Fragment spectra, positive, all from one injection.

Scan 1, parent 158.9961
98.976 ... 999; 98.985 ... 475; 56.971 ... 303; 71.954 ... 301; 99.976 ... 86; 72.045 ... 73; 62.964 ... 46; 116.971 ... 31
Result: Reads as inorganic or metal-containing ion. Estimated probability 0.80. Eluted at 185 s.

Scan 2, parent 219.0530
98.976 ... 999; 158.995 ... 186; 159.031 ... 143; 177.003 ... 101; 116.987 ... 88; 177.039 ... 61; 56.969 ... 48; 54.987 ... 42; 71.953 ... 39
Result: Reads as metal adduct ion. Estimated probability 0.60. Eluted at 165 s.

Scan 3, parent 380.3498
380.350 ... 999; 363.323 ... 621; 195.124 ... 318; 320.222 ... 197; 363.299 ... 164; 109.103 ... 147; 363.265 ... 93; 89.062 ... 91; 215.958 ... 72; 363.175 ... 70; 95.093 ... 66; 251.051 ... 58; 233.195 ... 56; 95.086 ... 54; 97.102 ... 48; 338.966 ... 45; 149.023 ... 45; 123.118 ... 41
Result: Best ion formula, uncertain: C24H46NO2+. Eluted at 170 s.

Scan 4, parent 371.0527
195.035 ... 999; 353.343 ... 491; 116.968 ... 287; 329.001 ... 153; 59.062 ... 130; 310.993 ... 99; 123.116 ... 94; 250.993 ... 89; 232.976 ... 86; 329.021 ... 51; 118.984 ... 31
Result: Reads as metal adduct ion. A better scan would help confirm this. Estimated probability 0.68. Eluted at 168 s.

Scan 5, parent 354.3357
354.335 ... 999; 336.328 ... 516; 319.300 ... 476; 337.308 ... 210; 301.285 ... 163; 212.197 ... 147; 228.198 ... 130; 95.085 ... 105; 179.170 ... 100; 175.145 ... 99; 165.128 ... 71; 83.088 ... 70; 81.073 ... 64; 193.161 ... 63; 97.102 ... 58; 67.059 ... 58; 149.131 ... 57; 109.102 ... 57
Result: Best ion formula, uncertain: C22H44NO2+. Another ion of the same compound would help confirm this. Eluted at 168 s.

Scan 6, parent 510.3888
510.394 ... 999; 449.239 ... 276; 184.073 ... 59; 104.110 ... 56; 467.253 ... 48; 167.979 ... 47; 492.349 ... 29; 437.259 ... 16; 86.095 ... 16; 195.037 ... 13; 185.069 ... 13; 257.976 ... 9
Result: Composition C26H57NO6P+; not identified further. Eluted at 171 s.

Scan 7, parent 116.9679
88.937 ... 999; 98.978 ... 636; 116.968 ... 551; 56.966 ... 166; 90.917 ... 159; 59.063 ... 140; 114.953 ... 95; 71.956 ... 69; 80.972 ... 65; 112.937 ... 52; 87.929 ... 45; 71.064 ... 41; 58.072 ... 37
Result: Reads as inorganic or metal-containing ion. Estimated probability 0.80. Eluted at 167 s.

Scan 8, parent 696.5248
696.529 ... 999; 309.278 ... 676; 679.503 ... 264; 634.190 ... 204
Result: C36H74NO11+; most likely C36H70O11 as [M+NH4]+. No structure assigned. A better scan would help confirm this. Estimated probability 0.84. Eluted at 176 s.
Ranked candidates for C36H70O11 [M+NH4]+: CCCCCCCCC=CCCCCCCCC(=O)OCCOCCOCCOCCOCCOCCOCCOCCOCCO (0.47) | something else (0.53)
Assigned peaks: 309.278: C20H37O2+ | 679.503: C36H71O11+ (NH3 lost) | 696.529: C36H74NO11+ precursor

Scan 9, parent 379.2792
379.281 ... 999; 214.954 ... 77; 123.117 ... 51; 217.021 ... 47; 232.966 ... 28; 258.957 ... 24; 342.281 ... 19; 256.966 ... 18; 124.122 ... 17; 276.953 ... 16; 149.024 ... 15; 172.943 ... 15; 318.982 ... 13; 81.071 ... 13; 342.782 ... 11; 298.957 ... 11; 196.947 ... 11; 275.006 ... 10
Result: Best ion formula, uncertain: C21H40NaO4+. Another ion of the same compound would help confirm this. Eluted at 178 s.

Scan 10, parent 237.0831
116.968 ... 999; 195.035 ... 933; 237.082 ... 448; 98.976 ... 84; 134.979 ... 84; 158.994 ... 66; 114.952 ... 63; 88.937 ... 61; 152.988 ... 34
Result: Likely calcium adduct ion: CaC8H21O3S+. Estimated probability 0.93. Eluted at 186 s.

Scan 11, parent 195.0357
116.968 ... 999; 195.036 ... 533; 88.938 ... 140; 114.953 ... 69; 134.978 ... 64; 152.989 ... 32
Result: Reads as inorganic or metal-containing ion. Estimated probability 0.80. Eluted at 167 s.

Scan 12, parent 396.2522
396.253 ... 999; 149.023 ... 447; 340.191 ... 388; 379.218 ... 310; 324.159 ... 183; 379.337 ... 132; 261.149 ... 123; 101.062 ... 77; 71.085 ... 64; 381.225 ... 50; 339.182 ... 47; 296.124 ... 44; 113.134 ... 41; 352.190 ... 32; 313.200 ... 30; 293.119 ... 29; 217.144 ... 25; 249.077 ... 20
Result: Neutral losses: C4H8 to 340.191. Small ions: 113.134 C8H17+, 71.085 C5H11+. No formula scored well. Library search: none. Eluted at 169 s.

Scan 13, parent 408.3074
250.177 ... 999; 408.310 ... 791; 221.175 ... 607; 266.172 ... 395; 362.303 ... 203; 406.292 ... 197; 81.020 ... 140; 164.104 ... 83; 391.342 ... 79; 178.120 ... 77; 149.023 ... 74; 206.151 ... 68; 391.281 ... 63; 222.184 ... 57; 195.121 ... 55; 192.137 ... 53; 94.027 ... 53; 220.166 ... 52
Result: Composition C24H42NO4+; not identified further. A better scan would help confirm this. Eluted at 183 s.

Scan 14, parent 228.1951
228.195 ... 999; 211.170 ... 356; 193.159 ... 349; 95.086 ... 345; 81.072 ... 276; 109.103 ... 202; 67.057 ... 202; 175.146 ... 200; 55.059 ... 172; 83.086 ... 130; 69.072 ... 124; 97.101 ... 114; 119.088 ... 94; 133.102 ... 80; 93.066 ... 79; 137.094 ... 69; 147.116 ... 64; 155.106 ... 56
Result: Neutral losses: NH3 to 211.170, H2O + NH3 to 193.159. Formula candidates: C13H26NO2+, score 0.85. The first would be C13H25NO2 as [M+H]+. Assuming C13H26NO2+: assigned ions: 211.170 C13H23O2+, 193.159 C13H21O+, 155.106 C9H15O2+, 133.102 C10H13+, 97.101 C7H13+, 95.086 C7H11+, 83.086 C6H11+. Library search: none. Eluted at 186 s.

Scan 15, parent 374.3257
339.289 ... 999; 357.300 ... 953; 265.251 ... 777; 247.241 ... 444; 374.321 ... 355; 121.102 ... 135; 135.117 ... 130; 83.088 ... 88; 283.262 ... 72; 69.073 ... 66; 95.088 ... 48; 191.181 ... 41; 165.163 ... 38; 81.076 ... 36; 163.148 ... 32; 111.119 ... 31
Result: Likely the lipid MG 18:1 (C21H40O4, [M+NH4]+). Estimated probability 0.89. Eluted at 180 s.
Assigned peaks: 121.102: C9H13+ | 135.117: C10H15+ | 191.181: C14H23+ | 247.241: C18H31+ | 265.251: C18H33O+ | 283.262: C18H35O2+ (C3H9NO2 lost) | 339.289: C21H39O3+ (H2O + NH3 lost) | 357.300: C21H41O4+ (NH3 lost)

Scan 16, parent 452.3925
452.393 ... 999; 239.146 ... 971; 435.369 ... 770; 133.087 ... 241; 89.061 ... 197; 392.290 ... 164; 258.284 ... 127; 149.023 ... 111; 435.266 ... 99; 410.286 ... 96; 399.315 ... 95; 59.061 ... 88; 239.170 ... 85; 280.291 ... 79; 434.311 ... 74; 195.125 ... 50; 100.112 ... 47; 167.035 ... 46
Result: Composition C24H54NO6+; not identified further. A better scan would help confirm this. Eluted at 166 s.

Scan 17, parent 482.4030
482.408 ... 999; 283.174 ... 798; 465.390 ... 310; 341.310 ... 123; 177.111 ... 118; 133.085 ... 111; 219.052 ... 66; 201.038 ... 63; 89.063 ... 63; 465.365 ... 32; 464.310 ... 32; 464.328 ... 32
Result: C25H56NO7+; most likely C25H52O7 as [M+NH4]+. No structure assigned. A better scan would help confirm this. Estimated probability 0.84. Eluted at 163 s.
Ranked candidates for C25H52O7 [M+NH4]+: CCCCCCCCCCCCCOCCOCCOCCOCCOCCOCCO (0.40) | CC(C)CCCCCCCCCCOCCOCCOCCOCCOCCOCCO (0.03) | something else (0.57)
Assigned peaks: 283.174: C12H27O7+ | 482.408: C25H56NO7+ precursor

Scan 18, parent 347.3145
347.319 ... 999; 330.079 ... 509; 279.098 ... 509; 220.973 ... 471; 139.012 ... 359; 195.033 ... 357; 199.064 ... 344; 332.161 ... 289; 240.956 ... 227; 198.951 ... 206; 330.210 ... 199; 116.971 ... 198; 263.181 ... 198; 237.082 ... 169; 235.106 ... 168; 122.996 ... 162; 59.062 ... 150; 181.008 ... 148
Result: Best ion formula, uncertain: C20H43O4+. A better scan would help confirm this. Eluted at 172 s.

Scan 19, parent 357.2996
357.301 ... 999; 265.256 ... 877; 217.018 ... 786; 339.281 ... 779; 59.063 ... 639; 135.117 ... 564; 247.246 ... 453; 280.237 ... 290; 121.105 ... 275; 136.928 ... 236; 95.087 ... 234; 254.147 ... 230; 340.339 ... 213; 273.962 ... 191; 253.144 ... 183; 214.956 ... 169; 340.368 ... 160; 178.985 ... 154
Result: Composition C21H41O4+; not identified further. A better scan would help confirm this. Much of the strong signal is not assigned to this ion. Eluted at 173 s.

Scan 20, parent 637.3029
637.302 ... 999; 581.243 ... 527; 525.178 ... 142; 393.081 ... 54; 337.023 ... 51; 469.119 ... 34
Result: Best ion formula, uncertain: C33H51O8P2+. Another ion of the same compound would help confirm this. Estimated probability 0.60. Eluted at 163 s.
Assigned peaks: 469.119: C21H27O8P2+ | 525.178: C25H35O8P2+ | 581.243: C29H43O8P2+ (C4H8 lost) | 637.302: C33H51O8P2+ precursor

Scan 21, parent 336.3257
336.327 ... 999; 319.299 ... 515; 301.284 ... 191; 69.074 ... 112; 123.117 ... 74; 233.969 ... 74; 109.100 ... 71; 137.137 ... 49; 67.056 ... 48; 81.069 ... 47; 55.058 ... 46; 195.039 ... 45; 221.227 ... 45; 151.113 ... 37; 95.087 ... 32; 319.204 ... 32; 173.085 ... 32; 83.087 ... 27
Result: Best ion formula, uncertain: C22H42NO+. Estimated probability 0.54. Eluted at 165 s.
Assigned peaks: 81.069: C6H9+ | 95.087: C7H11+ | 109.100: C8H13+ | 123.117: C9H15+ | 151.113: C10H15O+ | 221.227: C16H29+ | 319.299: C22H39O+ (NH3 lost) | 336.327: C22H42NO+ precursor

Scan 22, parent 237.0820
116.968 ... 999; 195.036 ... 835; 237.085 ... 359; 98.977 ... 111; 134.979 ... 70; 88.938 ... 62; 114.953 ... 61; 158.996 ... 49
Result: Likely calcium adduct ion: CaC8H21O3S+. Estimated probability 0.93. Eluted at 162 s.

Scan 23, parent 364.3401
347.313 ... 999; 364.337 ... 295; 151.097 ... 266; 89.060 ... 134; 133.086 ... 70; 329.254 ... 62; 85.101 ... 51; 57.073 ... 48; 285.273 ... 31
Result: Composition C20H46NO4+; not identified further. A better scan would help confirm this. Eluted at 173 s.

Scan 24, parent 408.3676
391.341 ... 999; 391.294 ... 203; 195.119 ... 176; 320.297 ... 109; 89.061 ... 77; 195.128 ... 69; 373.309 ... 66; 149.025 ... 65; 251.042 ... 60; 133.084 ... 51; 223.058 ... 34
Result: [M+NH4]+ of C22H46O5; a weak lead is 2-[2-[2-(2-tetradecoxyethoxy)ethoxy]ethoxy]ethanol, CCCCCCCCCCCCCCOCCOCCOCCOCCO or something close to it. Class: Organooxygen compounds. A better scan would help confirm this. Estimated probability 0.53. Eluted at 169 s.
Ranked candidates for C22H46O5 [M+NH4]+: 2-[2-[2-(2-tetradecoxyethoxy)ethoxy]ethoxy]ethanol, CCCCCCCCCCCCCCOCCOCCOCCOCCO (0.53) | something else (0.47)
Assigned peaks: 320.297: C21H38NO+ (CH12O4 lost) | 391.341: C22H47O5+ (NH3 lost)

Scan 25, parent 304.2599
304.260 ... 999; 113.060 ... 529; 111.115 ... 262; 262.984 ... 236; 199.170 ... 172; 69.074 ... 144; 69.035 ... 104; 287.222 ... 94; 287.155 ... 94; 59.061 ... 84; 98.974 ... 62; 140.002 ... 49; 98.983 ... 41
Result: Composition C18H35NNaO+; not identified further. Another ion of the same compound would help confirm this. Eluted at 168 s.

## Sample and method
Organism or sample type: Mus musculus
Material: Sciatic Nerve
Health: diabetic
Genotype: db/db diabetic
Method: positive ion mode
Dataset: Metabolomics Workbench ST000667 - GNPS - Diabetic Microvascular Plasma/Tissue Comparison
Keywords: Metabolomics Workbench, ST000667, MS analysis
